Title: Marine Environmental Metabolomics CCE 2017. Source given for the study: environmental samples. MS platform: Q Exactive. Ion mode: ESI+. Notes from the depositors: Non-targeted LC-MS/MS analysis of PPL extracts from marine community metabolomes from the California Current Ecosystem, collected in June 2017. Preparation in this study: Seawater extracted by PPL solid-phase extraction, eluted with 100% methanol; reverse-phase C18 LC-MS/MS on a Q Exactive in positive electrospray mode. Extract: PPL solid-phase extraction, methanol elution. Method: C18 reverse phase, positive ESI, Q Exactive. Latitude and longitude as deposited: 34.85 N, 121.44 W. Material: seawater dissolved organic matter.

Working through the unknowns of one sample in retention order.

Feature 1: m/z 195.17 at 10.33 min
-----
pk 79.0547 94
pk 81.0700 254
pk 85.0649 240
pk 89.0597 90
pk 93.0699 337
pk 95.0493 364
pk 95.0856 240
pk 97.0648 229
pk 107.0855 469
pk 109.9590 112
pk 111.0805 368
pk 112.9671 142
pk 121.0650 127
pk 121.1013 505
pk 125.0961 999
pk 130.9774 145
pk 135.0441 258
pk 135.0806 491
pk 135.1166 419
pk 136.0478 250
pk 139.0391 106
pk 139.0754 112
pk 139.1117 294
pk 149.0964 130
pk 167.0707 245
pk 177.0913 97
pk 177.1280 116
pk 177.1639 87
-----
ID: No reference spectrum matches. Formula: undetermined.

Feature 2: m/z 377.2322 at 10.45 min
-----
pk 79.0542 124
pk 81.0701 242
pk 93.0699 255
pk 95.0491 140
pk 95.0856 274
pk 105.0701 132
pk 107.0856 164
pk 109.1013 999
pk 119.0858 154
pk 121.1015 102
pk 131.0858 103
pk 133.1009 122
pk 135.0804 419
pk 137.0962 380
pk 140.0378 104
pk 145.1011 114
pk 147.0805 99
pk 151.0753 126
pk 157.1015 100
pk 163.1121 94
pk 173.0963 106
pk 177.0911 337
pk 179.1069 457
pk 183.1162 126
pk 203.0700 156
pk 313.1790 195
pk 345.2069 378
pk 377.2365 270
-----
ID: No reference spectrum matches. Formula: undetermined. Low-mass fragments fit 163.1121 C11H15O+, 137.0962 C9H13O+, 135.0804 C9H11O+, 133.1009 C10H13+, 131.0858 C10H11+, 121.1015 C9H13+, 119.0858 C9H11+, 109.1013 C8H13+, 107.0856 C8H11+, 105.0701 C8H9+, 95.0856 C7H11+, 95.0491 C6H7O+, 93.0699 C7H9+, 81.0701 C6H9+, 79.0542 C6H7+.

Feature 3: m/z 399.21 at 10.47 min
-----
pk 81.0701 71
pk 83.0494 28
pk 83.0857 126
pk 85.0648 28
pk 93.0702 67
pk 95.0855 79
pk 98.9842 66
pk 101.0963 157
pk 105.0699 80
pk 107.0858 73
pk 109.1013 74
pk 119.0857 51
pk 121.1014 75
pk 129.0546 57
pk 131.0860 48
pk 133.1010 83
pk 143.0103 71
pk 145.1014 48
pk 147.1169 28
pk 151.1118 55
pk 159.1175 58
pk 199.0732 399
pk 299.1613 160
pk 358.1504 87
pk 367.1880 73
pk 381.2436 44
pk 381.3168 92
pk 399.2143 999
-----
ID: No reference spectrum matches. Formula: undetermined. Low-mass fragments fit 159.1175 C12H15+, 151.1118 C10H15O+, 147.1169 C11H15+, 133.1010 C10H13+, 131.0860 C10H11+, 129.0546 C6H9O3+, 121.1014 C9H13+, 119.0857 C9H11+, 109.1013 C8H13+, 107.0858 C8H11+, 105.0699 C8H9+, 101.0963 C6H13O+, 95.0855 C7H11+, 93.0702 C7H9+, 85.0648 C5H9O+, 83.0857 C6H11+, 83.0494 C5H7O+, 81.0701 C6H9+.
